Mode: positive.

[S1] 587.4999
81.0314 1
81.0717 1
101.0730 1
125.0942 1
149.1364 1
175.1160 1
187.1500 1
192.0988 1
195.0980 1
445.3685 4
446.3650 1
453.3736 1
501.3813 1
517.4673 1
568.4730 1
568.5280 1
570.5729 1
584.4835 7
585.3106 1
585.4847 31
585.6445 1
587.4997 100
Tentative formulas, best first: C33H67N2O6+, score 0.13. Eluted at 13.3 min.

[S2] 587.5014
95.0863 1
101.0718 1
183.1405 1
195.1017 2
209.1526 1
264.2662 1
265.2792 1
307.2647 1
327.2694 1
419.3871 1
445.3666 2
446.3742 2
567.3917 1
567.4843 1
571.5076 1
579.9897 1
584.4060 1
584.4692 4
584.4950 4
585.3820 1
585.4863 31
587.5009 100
Ion formula probably C38H67O4+. This scan alone may not settle the call. Eluted at 13.3 min.

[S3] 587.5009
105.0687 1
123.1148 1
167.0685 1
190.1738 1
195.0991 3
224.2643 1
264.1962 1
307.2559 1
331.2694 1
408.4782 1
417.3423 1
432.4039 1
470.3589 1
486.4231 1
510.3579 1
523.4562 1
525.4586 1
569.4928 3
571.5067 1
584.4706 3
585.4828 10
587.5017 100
Ion formula probably C38H67O4+. This scan alone may not settle the call. Eluted at 13.6 min.

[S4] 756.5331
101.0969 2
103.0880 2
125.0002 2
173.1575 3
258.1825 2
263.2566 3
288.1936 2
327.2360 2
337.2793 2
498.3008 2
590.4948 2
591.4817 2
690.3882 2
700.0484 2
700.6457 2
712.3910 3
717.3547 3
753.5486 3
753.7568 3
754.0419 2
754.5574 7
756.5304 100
Ion formula probably C45H75NO6P+. Another ion of the same compound would help confirm this. Eluted at 13.7 min.

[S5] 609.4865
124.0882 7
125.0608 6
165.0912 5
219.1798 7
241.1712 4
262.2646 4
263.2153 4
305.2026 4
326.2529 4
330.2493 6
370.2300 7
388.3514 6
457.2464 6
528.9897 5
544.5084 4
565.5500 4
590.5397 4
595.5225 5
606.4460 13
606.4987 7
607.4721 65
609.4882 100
Ion formula probably C40H65O4+. This scan alone may not settle the call. Eluted at 13.7 min.

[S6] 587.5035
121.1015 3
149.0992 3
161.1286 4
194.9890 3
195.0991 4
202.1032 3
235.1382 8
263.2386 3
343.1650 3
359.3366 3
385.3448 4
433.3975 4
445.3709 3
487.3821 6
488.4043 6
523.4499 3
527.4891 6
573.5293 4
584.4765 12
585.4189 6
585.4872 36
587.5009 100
Ion formula probably C38H67O4+. Eluted at 13.5 min.

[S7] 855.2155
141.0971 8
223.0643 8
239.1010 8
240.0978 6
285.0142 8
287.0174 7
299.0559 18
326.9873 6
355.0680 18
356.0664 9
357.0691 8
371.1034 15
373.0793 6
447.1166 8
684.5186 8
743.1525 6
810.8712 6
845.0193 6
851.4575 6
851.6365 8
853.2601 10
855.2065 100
Ion formula probably C42H40NaO18+. This scan alone may not settle the call. Eluted at 13.4 min.

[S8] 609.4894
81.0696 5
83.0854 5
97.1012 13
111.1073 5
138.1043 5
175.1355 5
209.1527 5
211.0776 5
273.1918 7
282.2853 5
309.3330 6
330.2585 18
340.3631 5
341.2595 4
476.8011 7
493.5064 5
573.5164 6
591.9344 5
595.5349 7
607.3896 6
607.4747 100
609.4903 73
Ion formula probably C40H65O4+. This scan alone may not settle the call. Eluted at 13.5 min.

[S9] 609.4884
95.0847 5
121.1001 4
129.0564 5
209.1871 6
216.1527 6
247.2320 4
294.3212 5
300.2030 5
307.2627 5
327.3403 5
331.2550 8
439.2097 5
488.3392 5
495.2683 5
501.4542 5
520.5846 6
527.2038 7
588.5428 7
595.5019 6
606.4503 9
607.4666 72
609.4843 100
Ion formula probably C40H65O4+. Eluted at 13.6 min.

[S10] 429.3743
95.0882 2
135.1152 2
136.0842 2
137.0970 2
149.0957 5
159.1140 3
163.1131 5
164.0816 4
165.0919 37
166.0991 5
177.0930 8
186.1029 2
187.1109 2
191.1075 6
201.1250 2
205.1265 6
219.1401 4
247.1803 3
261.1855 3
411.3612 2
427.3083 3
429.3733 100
Ion formula C29H49O2+; adduct and structure open. This scan alone may not settle the call. Eluted at 13.5 min.

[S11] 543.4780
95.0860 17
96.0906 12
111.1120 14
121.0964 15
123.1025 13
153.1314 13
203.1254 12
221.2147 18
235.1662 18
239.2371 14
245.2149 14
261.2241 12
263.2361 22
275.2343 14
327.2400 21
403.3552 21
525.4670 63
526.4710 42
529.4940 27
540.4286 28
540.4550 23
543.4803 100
Precursor loses H2O to 525.4670. Fragments with one fitting formula: 121.0964 C4H13N2O2+, 95.0860 C7H11+. Eluted at 13.4 min.

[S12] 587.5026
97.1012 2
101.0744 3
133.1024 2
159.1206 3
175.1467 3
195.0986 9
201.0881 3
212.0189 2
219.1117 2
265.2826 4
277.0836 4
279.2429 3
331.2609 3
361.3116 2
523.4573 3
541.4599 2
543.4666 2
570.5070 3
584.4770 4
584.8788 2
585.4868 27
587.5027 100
Ion formula probably C38H67O4+. This scan alone may not settle the call. Eluted at 13.5 min.

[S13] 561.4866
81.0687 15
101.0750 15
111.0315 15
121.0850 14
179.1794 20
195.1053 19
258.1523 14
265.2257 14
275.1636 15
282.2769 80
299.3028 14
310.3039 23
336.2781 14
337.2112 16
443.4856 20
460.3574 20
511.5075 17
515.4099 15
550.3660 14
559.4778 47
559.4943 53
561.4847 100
No confident match or formula. Eluted at 13.5 min.

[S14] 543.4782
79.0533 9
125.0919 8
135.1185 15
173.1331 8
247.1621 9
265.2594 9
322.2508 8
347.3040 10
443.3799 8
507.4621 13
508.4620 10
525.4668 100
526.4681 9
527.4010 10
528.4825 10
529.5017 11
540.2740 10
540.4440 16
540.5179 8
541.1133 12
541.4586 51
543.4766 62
Ion formula probably C36H63O3+. Eluted at 13.6 min.

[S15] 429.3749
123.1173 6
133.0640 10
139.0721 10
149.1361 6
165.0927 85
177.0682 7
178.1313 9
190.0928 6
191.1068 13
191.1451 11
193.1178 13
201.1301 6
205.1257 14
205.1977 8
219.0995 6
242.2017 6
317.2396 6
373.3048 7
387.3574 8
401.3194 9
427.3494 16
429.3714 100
Ion formula C29H49O2+; adduct and structure open. This scan alone may not settle the call. Much of the strong signal is not assigned to this ion. Eluted at 13.3 min.

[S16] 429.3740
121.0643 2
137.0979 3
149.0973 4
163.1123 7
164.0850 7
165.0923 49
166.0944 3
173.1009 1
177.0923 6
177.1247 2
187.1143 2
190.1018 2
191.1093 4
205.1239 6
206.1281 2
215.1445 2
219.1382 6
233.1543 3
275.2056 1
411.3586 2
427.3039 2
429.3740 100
Ion formula C29H49O2+; adduct and structure open. This scan alone may not settle the call. Eluted at 13.5 min.

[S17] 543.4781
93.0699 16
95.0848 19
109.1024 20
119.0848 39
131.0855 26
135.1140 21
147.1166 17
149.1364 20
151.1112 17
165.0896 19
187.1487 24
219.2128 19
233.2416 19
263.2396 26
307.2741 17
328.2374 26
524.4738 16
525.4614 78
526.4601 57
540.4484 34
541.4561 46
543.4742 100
Ion formula probably C36H63O3+. This scan alone may not settle the call. Eluted at 13.4 min.

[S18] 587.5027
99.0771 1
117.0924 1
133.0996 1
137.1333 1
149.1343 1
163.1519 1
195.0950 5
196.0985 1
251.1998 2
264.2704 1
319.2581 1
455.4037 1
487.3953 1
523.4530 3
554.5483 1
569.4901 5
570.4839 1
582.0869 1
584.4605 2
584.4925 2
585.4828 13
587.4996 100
Ion formula probably C38H67O4+. This scan alone may not settle the call. Eluted at 13.6 min.

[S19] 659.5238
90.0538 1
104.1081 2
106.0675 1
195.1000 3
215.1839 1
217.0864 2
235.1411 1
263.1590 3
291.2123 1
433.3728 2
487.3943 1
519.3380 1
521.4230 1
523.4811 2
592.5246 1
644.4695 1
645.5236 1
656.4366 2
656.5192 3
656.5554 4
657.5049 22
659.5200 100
Ion formula C39H72NaO6+; adduct and structure open. Another ion of the same compound would help confirm this. Eluted at 13.4 min.

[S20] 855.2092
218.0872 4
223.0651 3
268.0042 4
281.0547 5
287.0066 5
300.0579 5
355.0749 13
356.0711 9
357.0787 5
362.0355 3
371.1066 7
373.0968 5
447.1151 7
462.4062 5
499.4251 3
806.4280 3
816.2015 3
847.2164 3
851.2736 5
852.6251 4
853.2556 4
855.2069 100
Ion formula probably C42H40NaO18+. This scan alone may not settle the call. Eluted at 13.4 min.

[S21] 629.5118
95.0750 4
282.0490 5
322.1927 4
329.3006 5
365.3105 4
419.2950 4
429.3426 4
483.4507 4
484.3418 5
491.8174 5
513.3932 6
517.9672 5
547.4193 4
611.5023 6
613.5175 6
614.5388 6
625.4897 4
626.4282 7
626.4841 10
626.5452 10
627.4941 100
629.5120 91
Ion formula probably C40H69O5+. This scan alone may not settle the call. Eluted at 13.4 min.

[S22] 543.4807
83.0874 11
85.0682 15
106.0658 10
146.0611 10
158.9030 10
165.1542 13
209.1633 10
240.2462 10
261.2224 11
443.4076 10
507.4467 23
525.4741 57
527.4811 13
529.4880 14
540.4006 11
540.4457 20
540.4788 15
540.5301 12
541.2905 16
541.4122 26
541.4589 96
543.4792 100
Unassigned. Eluted at 13.6 min.

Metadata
Sample origin: Mus musculus
Instrument: maXis
Study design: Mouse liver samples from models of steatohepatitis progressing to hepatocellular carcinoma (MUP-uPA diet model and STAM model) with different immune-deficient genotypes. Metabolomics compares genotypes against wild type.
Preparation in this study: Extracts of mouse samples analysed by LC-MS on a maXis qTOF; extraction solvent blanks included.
Run details: model: STAM; genotype: Cd8a knockout
Data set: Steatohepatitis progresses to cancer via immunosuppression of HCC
